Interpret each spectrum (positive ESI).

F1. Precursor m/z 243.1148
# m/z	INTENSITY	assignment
91.0540	0.06	C7H7+
93.0705	0.06	C7H9+
98.0597	0.10	C5H8NO+
102.0435	0.06
103.0538	0.09	C8H7+
113.0275	0.06
118.0652	0.06	C8H8N+
120.0800	0.38	C8H10N+
153.0671	0.15	C7H9N2O2+
154.0741	1.00
169.0834	0.09
172.1128	0.20	C12H14N+
189.1366	0.09
197.1296	0.11
217.1328	0.36
218.1414	0.06
220.0340	0.06
241.1189	0.06
Interpretation: Ion formula probably C14H15N2O2+. (p = 0.69). RT = 214 s

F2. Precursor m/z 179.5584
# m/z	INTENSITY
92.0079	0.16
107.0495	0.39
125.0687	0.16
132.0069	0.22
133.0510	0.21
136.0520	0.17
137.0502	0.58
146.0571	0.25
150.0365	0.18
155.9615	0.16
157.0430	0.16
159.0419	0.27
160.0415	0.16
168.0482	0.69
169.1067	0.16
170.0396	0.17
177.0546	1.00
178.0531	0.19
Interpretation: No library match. Formula: undetermined. RT = 123 s

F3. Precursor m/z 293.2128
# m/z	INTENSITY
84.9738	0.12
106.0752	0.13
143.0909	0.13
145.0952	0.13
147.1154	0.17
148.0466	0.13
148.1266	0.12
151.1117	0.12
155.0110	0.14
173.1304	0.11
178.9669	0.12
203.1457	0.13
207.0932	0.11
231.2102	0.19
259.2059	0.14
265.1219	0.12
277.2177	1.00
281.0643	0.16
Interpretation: Ion formula probably C18H29O3+. Some main peaks are unassigned, so the spectrum may be mixed. RT = 580 s

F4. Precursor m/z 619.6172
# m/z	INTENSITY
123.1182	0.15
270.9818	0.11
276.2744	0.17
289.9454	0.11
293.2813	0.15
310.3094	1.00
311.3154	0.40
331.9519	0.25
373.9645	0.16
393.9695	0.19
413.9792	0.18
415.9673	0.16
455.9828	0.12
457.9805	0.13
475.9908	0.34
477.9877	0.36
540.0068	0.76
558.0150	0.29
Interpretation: Ion formula probably C40H79N2O2+. Another ion of the same compound would help confirm this. Some main peaks are unassigned, so the spectrum may be mixed. RT = 756 s

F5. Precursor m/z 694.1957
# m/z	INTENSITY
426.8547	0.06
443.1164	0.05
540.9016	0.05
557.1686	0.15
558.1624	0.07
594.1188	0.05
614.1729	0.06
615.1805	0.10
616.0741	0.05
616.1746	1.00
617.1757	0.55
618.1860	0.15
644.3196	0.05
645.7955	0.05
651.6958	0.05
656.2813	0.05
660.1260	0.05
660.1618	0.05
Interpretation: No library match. Ranked ion formulas (unconfirmed): C31H36NO17+ 0.11. RT = 468 s

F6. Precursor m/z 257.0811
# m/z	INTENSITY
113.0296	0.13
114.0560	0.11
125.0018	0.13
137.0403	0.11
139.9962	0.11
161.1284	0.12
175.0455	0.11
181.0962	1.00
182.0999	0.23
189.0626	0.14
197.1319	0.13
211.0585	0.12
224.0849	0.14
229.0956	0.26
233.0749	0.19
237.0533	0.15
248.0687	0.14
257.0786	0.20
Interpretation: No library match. Formula: undetermined. By mass alone: 114.0560 C5H8NO2+. RT = 161 s

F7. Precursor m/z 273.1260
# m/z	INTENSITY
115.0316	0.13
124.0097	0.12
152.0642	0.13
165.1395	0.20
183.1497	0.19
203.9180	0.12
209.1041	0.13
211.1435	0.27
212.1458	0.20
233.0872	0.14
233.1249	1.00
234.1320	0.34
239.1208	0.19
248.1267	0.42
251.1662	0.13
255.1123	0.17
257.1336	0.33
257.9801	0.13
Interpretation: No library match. Formula: undetermined. Losses from the precursor: H2O to 255.1123. By mass alone: 165.1395 C10H17N2+. RT = 200 s

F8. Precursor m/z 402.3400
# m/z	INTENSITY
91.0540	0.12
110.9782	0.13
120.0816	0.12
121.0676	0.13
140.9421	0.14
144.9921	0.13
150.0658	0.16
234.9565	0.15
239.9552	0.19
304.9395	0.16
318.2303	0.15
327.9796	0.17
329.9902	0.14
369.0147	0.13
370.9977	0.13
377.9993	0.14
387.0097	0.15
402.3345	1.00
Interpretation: Ion formula probably C26H44NO2+. A better scan would help confirm this. Some main peaks are unassigned, so the spectrum may be mixed. RT = 731 s

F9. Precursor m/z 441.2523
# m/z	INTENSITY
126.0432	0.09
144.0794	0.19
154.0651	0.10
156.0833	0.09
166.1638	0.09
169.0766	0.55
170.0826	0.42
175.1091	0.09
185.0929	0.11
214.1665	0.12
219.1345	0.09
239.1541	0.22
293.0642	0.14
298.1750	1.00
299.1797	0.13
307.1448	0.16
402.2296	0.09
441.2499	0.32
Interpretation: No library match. Ranked ion formulas (unconfirmed): C24H33N4O4+ 0.10. RT = 435 s

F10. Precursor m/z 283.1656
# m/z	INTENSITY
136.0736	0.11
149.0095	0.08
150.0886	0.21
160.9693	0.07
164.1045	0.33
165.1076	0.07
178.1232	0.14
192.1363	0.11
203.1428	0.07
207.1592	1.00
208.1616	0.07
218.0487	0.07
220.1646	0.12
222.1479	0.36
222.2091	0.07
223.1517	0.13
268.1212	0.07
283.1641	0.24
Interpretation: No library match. Ranked ion formulas (unconfirmed): C14H23N2O4+ 0.25. RT = 479 s

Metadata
Source given for the study: mixed oral bacterial isolates
Mass spectrometer: maXis
This injection: material: biofilm extract
Data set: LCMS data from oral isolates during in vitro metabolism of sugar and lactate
